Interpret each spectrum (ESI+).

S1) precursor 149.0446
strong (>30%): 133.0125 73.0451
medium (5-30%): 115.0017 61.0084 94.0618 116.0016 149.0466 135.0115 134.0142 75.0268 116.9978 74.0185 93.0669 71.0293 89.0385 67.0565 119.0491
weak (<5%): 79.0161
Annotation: No annotation. Retention 1.3 min.

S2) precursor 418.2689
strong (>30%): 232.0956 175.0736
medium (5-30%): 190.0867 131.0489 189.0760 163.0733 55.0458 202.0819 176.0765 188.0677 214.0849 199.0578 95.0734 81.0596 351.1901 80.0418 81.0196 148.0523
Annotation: Ranked ion formulas (unconfirmed): C23H36N3O4+ (score 0.09, explains 79%). Retention 1.6 min.

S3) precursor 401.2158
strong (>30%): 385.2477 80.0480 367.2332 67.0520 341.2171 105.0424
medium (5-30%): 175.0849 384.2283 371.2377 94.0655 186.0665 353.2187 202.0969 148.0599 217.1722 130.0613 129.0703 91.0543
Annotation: Fragments with one fitting formula: 94.0655 C6H8N+, 91.0543 C7H7+. Retention 1.7 min.

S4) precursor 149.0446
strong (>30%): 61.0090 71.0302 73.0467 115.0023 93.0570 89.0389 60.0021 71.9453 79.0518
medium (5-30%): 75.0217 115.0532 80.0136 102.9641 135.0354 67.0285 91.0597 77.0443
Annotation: Fragments with one fitting formula: 80.0136 C4H2NO+, 67.0285 C3H3N2+. Retention 1.3 min.

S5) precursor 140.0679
strong (>30%): 96.0783 [C4H11NNa+ (loss of CO2)] 53.0000 [CH2NaO+ (loss of C4H9NO)] 140.0667 [precursor] 128.0598 97.0800 71.0485 [C4H7O+ (loss of CH4NNaO)] 55.0539 [C4H7+ (loss of CH4NNaO2)]
medium (5-30%): 117.0748 77.0393 129.0653 84.0418 [C2H7NNaO+ (loss of C3H4O)] 58.0655 [C3H8N+ (loss of C2H3NaO2)] 67.0545 [C5H7+ (loss of H4NNaO2)] 82.0590 91.0583 115.0620 112.9091 81.0541
Annotation: Likely formula C5H11NO2 ([M+Na]+, ion C5H11NNaO2+). This scan alone may not settle the call. Retention 1.3 min.

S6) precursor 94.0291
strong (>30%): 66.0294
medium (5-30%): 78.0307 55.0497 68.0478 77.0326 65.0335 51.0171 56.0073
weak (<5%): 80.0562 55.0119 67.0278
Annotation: Best ion formula, uncertain: C5H4NO+. This scan alone may not settle the call. Much of the strong signal is not assigned to this ion. Retention 1.5 min.

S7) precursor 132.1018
strong (>30%): 58.0650 [C3H8N+ (loss of C3H6O2)] 65.0128
medium (5-30%): 77.0379 51.0234 [C4H3+ (loss of C2H11NO2)] 92.0241 52.0303 59.0710 119.0341 66.0413 93.0553
weak (<5%): 67.0290 53.0012 [C3HO+ (loss of C3H13NO)] 55.0163 89.0365 82.0431 64.9254 104.0474
Annotation: Ion formula C6H14NO2+; adduct and structure open. This scan alone may not settle the call. Retention 1.3 min.
Possible structures (probability): 30% Alanine betaine, CC(C(=O)[O-])[N+](C)(C)C as [M+H]+; 6% (2-methoxy-2-oxoethyl)-trimethylazanium, COC(=O)C[N+](C)(C)C as [M]+; 4% Beta-alanine betaine, C[N+](C)(C)CCC(=O)[O-] as [M+H]+; 3% (3-hydroxy-2-oxopropyl)-trimethylazanium, C[N+](C)(C)CC(=O)CO as [M]+; 57% none of these

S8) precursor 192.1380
strong (>30%): 67.0535 [C5H7+ (loss of C7H11NO)] 77.0370 [C6H5+ (loss of C6H13NO)] 91.0540 [C7H7+ (loss of C5H11NO)] 68.0525 96.0481 83.0339 82.0684
medium (5-30%): 53.0407 92.0496 [C6H6N+ (loss of C6H12O)] 80.0488 [C5H6N+ (loss of C7H12O)] 79.0518 55.0539 [C4H7+ (loss of C8H11NO)] 118.0632 [C8H8N+ (loss of C4H10O)] 65.0372 [C5H5+ (loss of C7H13NO)] 93.0674 100.9437 122.0563 105.0600
Annotation: Likely formula C12H17NO ([M+H]+, ion C12H18NO+). Retention 1.5 min.

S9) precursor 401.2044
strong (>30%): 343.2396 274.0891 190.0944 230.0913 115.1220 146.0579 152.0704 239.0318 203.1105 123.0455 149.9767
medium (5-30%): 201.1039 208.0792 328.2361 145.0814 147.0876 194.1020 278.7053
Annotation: Fragments with one fitting formula: 115.1220 C6H15N2+. Retention 1.6 min.

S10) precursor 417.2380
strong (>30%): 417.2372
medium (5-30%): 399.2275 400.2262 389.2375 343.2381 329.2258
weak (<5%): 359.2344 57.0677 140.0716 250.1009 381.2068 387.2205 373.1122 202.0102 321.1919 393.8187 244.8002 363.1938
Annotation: Losses from the precursor: H2O to 399.2275, C2H2O3 to 343.2381. Fragments with one fitting formula: 140.0716 C7H10NO2+. Retention 1.7 min.

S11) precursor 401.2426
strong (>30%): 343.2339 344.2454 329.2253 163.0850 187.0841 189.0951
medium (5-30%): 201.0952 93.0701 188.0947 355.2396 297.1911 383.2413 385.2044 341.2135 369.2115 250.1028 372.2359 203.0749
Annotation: Losses from the precursor: CH2O2 to 355.2396. Fragments with one fitting formula: 93.0701 C7H9+. Retention 1.8 min.

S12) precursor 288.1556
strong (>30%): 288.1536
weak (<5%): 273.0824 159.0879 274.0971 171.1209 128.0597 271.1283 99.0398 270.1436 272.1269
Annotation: Losses from the precursor: NH3 to 271.1283, H2O to 270.1436. Retention 1.2 min.

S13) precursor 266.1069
strong (>30%): 134.0461 [C5H4N5+ (loss of C6H12OS)] 182.0476 [C6H8N5S+ (*Nc1nc(SC)nc2nc[nH]c12)]
medium (5-30%): 165.0224 [C6H5N4S+ (*c1nc(SC)nc2nc[nH]c12)] 67.0552 [C5H7+ (loss of C6H9N5OS)] 55.0299 [C2H3N2+] 107.0357 [C4H3N4+ (loss of C7H13NOS)] 101.9479 135.0497 84.0839 206.0779 132.0398 57.0663 150.0025 215.0344 158.0681 55.0520 109.0592 131.0482
Annotation: [M+H]+ of C11H15N5OS, probably CSc1nc(NCC=C(C)CO)c2[nH]cnc2n1. Likely class: Imidazopyrimidines. This scan alone may not settle the call. Retention 1.4 min.
Possible structures for C11H15N5OS [M+H]+ (probability): 75% CSc1nc(NCC=C(C)CO)c2[nH]cnc2n1; 25% none of these

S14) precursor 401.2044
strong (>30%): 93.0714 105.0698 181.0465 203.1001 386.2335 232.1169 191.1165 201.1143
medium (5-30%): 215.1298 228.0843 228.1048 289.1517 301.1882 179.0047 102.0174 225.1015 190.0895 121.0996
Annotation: Fragments with one fitting formula: 105.0698 C8H9+, 102.0174 C3H4NO3+. Retention 1.5 min.

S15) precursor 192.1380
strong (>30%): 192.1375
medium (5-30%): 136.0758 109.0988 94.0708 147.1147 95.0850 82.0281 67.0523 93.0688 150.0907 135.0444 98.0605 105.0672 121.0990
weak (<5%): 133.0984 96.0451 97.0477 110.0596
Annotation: Best ion formula, uncertain: C12H18NO+. Retention 1.5 min.

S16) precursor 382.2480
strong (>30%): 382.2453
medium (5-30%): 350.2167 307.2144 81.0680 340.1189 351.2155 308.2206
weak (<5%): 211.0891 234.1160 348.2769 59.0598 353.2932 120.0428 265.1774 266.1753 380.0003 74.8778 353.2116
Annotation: Losses from the precursor: C2H5NO2 to 307.2144. Fragments with one fitting formula: 59.0598 C2H7N2+. Retention 1.8 min.

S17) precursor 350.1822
strong (>30%): 136.0616 148.0619 [C6H6N5+]
medium (5-30%): 137.0621 69.0703 [C5H9+] 149.0640
weak (<5%): 119.0335 75.0442 204.1226 71.0120
Annotation: Likely formula C16H23N5O4 ([M+H]+, ion C16H24N5O4+). Likely class: Purine nucleosides. Retention 1.3 min.

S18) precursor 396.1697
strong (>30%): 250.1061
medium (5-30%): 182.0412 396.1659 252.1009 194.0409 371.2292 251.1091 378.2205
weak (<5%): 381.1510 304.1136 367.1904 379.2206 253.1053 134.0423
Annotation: Best ion formula, uncertain: C17H26N5O4S+. This scan alone may not settle the call. Retention 1.8 min.

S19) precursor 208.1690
strong (>30%): 55.0543 [C4H7+ (loss of C9H15NO)]
medium (5-30%): 65.0395 [C5H5+ (loss of C8H17NO)] 98.0594 [C5H8NO+ (loss of C8H14)] 182.0793 110.0579 82.0281 [C4H4NO+ (loss of C9H18)] 105.0756 53.0357 94.0617 91.0542 [C7H7+ (loss of C6H15NO)] 56.0514 55.0185 [C3H3O+ (loss of C10H19N)] 82.0631 145.0430 69.0667 154.0612 95.0453 120.0859
Annotation: Likely formula C13H21NO ([M+H]+, ion C13H22NO+). Retention 1.4 min.

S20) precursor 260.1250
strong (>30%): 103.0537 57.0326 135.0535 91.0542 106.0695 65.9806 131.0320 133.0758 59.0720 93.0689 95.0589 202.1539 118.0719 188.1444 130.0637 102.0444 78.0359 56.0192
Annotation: Best ion formula, uncertain: C13H19NNaO3+. This ion alone may not settle the call. Retention 1.5 min.

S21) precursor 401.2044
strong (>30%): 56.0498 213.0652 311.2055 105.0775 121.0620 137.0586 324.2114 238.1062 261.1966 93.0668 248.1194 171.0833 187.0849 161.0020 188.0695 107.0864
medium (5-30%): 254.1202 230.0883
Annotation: Fragments with one fitting formula: 107.0864 C8H11+, 56.0498 C3H6N+. Retention 1.6 min.

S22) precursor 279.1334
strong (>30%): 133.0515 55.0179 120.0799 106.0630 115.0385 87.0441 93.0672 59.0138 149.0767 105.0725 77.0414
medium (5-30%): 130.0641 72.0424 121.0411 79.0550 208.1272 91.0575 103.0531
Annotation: Ranked ion formulas (unconfirmed): C14H19N2O4+ (score 0.53, explains 72%). The first would be C14H18N2O4 as [M+H]+. Assuming C14H19N2O4+: fragments: 130.0641 C9H8N+, 120.0799 C8H10N+, 115.0385 C5H7O3+, 103.0531 C8H7+, 93.0672 C2H9N2O2+, 87.0441 C4H7O2+, 79.0550 C6H7+, 59.0138 C2H3O2+, 55.0179 C3H3O+. Retention 1.5 min.

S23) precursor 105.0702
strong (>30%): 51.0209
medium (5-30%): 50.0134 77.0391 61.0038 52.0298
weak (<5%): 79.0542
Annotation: Ion formula C8H9+; adduct and structure open. This scan alone may not settle the call. Much of the strong signal is not assigned to this ion. Retention 1.4 min.

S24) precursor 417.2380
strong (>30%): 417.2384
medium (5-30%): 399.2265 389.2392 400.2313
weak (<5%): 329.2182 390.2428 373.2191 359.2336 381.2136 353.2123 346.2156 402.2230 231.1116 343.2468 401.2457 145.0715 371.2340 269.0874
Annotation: Losses from the precursor: H2O to 399.2265. Ranked ion formulas (unconfirmed): C23H33N2O5+ (score 0.82, explains 78%). The first would be C23H32N2O5 as [M+H]+. Assuming C23H33N2O5+: assigned ions: 399.2265 C23H31N2O4+, 389.2392 C22H33N2O4+, 381.2136 C23H29N2O3+, 371.2340 C22H31N2O3+, 359.2336 C21H31N2O3+, 231.1116 C13H15N2O2+. Retention 1.7 min.

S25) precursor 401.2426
strong (>30%): 383.2322 [C23H31N2O3+ (loss of H2O)] 401.2426 [precursor]
medium (5-30%): 384.2315 365.2244 [C23H29N2O2+ (loss of 2 H2O)] 369.2161 [C22H29N2O3+ (loss of CH4O)] 385.2334 343.2407
weak (<5%): 351.2009 366.2159 149.0966 132.0790 373.2035
Annotation: Best ion formula, uncertain: C23H33N2O4+. Retention 1.8 min.

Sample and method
Organism: Antarctic bacteria
Acquired on: Agilent QTOF
Study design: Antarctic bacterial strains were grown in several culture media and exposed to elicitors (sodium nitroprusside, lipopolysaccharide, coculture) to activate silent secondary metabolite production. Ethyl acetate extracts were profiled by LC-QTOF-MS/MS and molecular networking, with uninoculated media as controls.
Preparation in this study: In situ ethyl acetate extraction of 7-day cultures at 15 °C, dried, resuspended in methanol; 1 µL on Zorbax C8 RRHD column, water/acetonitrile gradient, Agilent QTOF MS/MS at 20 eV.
Run details: medium: ISP4; treatment: untreated control
Study: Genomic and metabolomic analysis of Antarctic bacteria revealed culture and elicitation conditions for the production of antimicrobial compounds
